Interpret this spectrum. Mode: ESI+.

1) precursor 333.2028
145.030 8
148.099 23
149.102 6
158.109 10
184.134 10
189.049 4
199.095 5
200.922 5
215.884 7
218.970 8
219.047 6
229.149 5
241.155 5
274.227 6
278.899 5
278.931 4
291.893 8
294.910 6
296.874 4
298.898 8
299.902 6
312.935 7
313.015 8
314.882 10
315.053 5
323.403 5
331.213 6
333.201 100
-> Ranked ion formulas (unconfirmed): C15H29N2O6+ (29% of fragment height). Elutes at 1.3 min.

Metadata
Source: Homo sapiens
MS platform: maXis
Study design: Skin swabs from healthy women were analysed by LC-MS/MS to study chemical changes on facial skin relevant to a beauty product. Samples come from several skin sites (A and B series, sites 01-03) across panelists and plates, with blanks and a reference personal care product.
Extract: ethanol-water 1:1
Material: facial skin swab
Clinical group: healthy
Method: C18 reverse phase, ESI positive, maXis
Study: Shiseido skin samples
Keywords: skin, beauty products
Accession: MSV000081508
